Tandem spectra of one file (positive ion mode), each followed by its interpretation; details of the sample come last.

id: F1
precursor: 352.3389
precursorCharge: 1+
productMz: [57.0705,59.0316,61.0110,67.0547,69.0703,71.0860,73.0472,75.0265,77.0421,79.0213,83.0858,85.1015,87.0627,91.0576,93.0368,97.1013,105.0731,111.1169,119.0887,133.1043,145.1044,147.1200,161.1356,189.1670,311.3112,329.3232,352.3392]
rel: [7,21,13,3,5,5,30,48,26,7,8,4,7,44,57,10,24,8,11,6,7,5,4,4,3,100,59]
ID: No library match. No formula scored well. By mass alone: 111.1169 C8H15+, 97.1013 C7H13+, 83.0858 C6H11+, 69.0703 C5H9+, 57.0705 C4H9+. RT 20.5 min.

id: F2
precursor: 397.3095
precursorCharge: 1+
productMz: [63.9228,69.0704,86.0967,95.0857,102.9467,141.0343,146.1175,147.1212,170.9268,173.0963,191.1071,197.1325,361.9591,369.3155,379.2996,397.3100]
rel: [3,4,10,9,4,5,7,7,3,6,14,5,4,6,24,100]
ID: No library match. No formula scored well. Precursor loses H2O to 379.2996, CO to 369.3155. By mass alone: 146.1175 C7H16NO2+, 95.0857 C7H11+, 86.0967 C5H12N+, 69.0704 C5H9+. Commonly read as 86.0967 (leucine or isoleucine immonium), though other structures fit. RT 20.4 min.

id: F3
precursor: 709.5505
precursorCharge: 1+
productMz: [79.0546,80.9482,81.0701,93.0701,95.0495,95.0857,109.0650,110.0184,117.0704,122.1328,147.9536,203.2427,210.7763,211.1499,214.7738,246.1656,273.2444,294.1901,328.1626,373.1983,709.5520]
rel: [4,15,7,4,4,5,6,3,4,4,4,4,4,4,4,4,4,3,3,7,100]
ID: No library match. No formula scored well. By mass alone: 117.0704 C9H9+, 109.0650 C7H9O+, 95.0857 C7H11+, 95.0495 C6H7O+, 93.0701 C7H9+, 81.0701 C6H9+, 79.0546 C6H7+. RT 20.3 min.

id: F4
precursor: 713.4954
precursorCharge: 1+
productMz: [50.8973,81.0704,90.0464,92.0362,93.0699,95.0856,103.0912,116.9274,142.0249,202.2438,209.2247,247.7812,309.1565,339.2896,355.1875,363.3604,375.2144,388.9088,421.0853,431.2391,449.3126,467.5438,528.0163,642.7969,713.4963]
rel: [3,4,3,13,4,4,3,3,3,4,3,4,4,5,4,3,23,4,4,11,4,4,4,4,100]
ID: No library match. No formula scored well. By mass alone: 95.0856 C7H11+, 93.0699 C7H9+, 81.0704 C6H9+. RT 20.7 min.

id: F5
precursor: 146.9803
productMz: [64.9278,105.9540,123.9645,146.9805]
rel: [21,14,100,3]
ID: Likely magnesium adduct ion: MgC2H4N2O2Cl+. RT 20.5 min.

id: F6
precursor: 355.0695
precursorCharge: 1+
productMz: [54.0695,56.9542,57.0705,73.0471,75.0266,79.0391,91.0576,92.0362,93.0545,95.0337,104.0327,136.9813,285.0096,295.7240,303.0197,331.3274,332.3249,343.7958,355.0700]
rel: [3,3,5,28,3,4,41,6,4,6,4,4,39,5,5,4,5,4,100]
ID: Likely siloxane background ion. RT 20.6 min.

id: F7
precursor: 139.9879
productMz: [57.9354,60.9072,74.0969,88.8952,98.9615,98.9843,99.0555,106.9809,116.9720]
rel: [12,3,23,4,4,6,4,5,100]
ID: Likely inorganic or metal-containing ion. A better scan would help confirm this. RT 20.8 min.

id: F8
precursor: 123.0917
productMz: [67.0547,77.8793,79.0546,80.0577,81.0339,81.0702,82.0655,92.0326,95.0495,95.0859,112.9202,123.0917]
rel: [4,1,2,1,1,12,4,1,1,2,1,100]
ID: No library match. Formula candidates: C7H11N2+, score 0.83. Top candidate: [M+H]+ of C7H10N2. Under C7H11N2+: fragment formulas: 82.0655 C5H8N+, 81.0702 C6H9+, 79.0546 C6H7+, 67.0547 C5H7+. RT 20.3 min.

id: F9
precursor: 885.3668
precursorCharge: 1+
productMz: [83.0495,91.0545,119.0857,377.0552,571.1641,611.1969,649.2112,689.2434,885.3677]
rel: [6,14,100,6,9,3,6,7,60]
assignment: ["C5H7O+","C7H7+","C9H11+","C14H19O8P2+","C29H33O8P2+",null,"C35H39O8P2+",null,"precursor"]
ID: [M+H]+ of C53H58O8P2; best candidate, uncertain: CC(C)(c1ccccc1)c1ccc(OP2(=O)OCC3(CO2)COP(=O)(Oc2ccc(C(C)(C)c4ccccc4)cc2C(C)(C)c2ccccc2)OC3)c(C(C)(C)c2ccccc2)c1. RT 20.4 min.
Ranked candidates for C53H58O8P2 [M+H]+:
- CC(C)(c1ccccc1)c1ccc(OP2(=O)OCC3(CO2)COP(=O)(Oc2ccc(C(C)(C)c4ccccc4)cc2C(C)(C)c2ccccc2)OC3)c(C(C)(C)c2ccccc2)c1 (57%)
- none of these (43%)

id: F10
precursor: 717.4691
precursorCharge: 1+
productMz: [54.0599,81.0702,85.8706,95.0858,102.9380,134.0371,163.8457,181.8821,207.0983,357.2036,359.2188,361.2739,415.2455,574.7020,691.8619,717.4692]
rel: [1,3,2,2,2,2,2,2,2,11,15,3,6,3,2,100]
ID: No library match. No formula scored well. By mass alone: 95.0858 C7H11+, 81.0702 C6H9+. RT 20.6 min.

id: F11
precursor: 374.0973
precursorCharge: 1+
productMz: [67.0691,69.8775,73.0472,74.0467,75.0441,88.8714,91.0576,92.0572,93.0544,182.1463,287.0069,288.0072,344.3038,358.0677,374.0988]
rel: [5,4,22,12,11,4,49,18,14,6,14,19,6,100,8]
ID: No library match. Formula candidates: C15H18F2N3O4S+, score 0.54; C20H21ClNO2S+, score 0.10. Top candidate: [M+H]+ of C15H17F2N3O4S. Under C15H18F2N3O4S+: main product ions: 358.0677 C14H14F2N3O4S+, 93.0544 C3H9O3+, 91.0576 C4H11S+, 75.0441 C3H7O2+. RT 20.2 min.

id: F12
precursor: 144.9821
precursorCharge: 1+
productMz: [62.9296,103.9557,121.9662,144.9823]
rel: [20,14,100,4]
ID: Likely inorganic or metal-containing ion. RT 20.8 min.

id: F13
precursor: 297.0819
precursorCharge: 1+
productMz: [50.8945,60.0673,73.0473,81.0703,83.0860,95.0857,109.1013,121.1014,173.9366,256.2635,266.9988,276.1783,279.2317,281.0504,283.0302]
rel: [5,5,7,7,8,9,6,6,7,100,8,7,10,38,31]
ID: Likely metal adduct ion. RT 20.2 min.

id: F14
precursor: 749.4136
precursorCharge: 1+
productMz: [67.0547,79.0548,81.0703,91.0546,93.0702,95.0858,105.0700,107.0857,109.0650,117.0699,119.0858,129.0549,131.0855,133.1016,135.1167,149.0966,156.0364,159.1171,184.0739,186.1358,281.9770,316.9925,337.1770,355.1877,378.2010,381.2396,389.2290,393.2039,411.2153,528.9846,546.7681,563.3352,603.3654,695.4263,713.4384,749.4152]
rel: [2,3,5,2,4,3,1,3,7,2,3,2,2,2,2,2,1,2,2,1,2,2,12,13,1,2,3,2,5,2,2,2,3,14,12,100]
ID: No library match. No formula scored well. Precursor loses HCl to 713.4384. By mass alone: 159.1171 C12H15+, 149.0966 C10H13O+, 135.1167 C10H15+, 133.1016 C10H13+, 131.0855 C10H11+, 129.0549 C6H9O3+, 119.0858 C9H11+, 117.0699 C9H9+, 109.0650 C7H9O+, 107.0857 C8H11+, 105.0700 C8H9+, 95.0858 C7H11+, 93.0702 C7H9+, 91.0546 C7H7+, 81.0703 C6H9+, 79.0548 C6H7+, 67.0547 C5H7+. Commonly read as 91.0546 (benzyl or tropylium), though other structures fit. RT 20.4 min.

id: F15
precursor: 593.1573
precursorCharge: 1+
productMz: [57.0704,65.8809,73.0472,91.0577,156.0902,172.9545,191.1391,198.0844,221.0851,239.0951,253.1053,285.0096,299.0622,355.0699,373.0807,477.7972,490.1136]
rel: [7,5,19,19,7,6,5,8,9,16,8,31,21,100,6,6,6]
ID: Likely siloxane background ion. RT 20.2 min.

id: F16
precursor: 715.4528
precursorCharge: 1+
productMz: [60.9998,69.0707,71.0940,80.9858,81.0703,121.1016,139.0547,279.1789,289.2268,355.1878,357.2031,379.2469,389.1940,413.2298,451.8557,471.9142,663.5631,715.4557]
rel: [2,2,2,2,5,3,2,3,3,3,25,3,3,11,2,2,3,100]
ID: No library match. Formula candidates: C40H63N2O9+, score 0.13. By mass alone: 121.1016 C9H13+, 81.0703 C6H9+. RT 20.4 min.

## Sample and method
Sample origin: Caenorhabditis elegans
MS platform: Q Exactive HF
Strain: N2 (wild type)
Method: positive mode, MS2 top10
Genotype: wild type
Material: worm body (endo-metabolome)
Study: Serotonin biosynthesis and metabolism in C. elegans
Repository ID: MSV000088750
